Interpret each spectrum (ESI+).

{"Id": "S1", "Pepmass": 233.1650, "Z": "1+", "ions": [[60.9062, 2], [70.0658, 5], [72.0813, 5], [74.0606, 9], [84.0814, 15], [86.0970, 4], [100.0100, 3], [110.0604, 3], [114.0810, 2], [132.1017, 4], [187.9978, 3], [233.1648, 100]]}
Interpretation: C14H21N2O+; most likely C14H20N2O as [M+H]+. No structure assigned. This scan alone may not settle the call. Observed at 122 s.
Annotated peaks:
233.1648 = precursor
110.0604 = C6H8NO+ (loss of C8H13N)
86.0970 = C5H12N+ (loss of C9H9NO)
84.0814 = C5H10N+ (loss of C9H11NO)
74.0606 = C3H8NO+ (loss of C11H13N)
72.0813 = C4H10N+ (loss of C10H11NO)
70.0658 = C4H8N+ (loss of C10H13NO)
Ranked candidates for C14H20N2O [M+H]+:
0.08 Cc1cccc(C)c1NC(=O)C1CCCCN1
0.03 Pyrrocaine, Cc1cccc(C)c1NC(=O)CN1CCCC1
0.89 none of these

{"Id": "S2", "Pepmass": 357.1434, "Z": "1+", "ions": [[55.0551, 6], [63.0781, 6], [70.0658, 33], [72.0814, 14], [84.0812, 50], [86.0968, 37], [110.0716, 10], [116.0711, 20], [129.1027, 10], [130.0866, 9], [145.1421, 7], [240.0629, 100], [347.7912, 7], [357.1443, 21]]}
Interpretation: Small ions: 130.0866 C6H12NO2+, 129.1027 C6H13N2O+, 116.0711 C5H10NO2+, 110.0716 C5H8N3+, 86.0968 C5H12N+, 84.0812 C5H10N+, 72.0814 C4H10N+, 70.0658 C4H8N+. Often a marker: 86.0968 (leucine or isoleucine immonium), 84.0812 (lysine or pipecolate immonium), 70.0658 (proline immonium); isomers are possible. No confident formula. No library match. Observed at 122 s.

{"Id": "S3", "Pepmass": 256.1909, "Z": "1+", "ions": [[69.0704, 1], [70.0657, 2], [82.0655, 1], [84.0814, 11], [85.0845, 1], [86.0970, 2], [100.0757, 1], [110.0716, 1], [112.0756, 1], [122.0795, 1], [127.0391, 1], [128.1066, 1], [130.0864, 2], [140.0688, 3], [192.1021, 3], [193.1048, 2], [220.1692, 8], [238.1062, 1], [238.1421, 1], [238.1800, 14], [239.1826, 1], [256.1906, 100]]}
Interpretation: Ion formula C14H26NO3+; adduct and structure open. This scan alone may not settle the call. Observed at 124 s.
Annotated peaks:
256.1906 = precursor
238.1800 = C14H24NO2+ (loss of H2O)
220.1692 = C14H22NO+ (loss of 2 H2O)
130.0864 = C6H12NO2+ (loss of C8H14O)
128.1066 = C7H14NO+ (loss of C7H12O2)
127.0391 = C6H7O3+ (loss of C8H19N)
112.0756 = C6H10NO+ (loss of C8H16O2)
100.0757 = C5H10NO+ (loss of C9H16O2)
86.0970 = C5H12N+ (loss of C9H14O3)
84.0814 = C5H10N+ (loss of C9H16O3)
82.0655 = C5H8N+ (loss of C9H18O3)
70.0657 = C4H8N+ (loss of C10H18O3)
69.0704 = C5H9+ (loss of C9H17NO3)

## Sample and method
Species: Rattus norvegicus
MS platform: Q Exactive
Preparation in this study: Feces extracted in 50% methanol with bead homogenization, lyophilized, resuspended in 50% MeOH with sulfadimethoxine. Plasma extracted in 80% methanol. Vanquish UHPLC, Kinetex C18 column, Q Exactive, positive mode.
Run details: treatment: control diet; latitude and longitude as deposited: 42.06 N, 87.67 W; strain: Sprague Dawley; extract: methanol-water methanol-water (1:1); method: C18 reverse phase, positive mode, Q Exactive; material: feces; time: time point 1
Title: ONR Primary - Stool and Plasma
